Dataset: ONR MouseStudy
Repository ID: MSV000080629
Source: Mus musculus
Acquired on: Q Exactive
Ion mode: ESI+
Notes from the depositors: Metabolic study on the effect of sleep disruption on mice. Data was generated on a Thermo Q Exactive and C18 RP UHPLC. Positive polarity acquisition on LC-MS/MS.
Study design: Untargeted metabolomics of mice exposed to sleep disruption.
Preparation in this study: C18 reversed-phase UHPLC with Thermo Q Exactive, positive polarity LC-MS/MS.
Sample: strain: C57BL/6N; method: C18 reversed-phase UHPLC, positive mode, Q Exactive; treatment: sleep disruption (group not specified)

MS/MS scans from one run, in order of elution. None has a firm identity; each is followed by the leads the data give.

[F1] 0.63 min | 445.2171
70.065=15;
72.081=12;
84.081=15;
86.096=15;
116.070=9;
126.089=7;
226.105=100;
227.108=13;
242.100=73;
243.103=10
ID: Low-mass fragments fit 116.070 C5H10NO2+, 86.096 C5H12N+, 84.081 C5H10N+, 72.081 C4H10N+, 70.065 C4H8N+. Commonly read as 86.096 (leucine or isoleucine immonium), though other structures fit.

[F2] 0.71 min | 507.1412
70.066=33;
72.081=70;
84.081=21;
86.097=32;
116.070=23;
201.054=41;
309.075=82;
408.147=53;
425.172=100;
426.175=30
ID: Low-mass fragments fit 116.070 C5H10NO2+, 86.097 C5H12N+, 84.081 C5H10N+, 72.081 C4H10N+, 70.066 C4H8N+. Commonly read as 86.097 (leucine or isoleucine immonium), 84.081 (lysine or pipecolate immonium), 70.066 (proline immonium), though other structures fit.

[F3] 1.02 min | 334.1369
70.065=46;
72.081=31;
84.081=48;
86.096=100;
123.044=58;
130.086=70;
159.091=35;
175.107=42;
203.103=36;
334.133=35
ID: Low-mass fragments fit 159.091 C10H11N2+, 86.096 C5H12N+, 84.081 C5H10N+, 72.081 C4H10N+, 70.065 C4H8N+. Commonly read as 159.091 (tryptophan immonium), 86.096 (leucine or isoleucine immonium), 84.081 (lysine or pipecolate immonium), though other structures fit. Ranked ion formulas (unconfirmed): C14H21N3NaO5+ (92% of fragment height); C14H19F3N3O3+ (87% of fragment height).
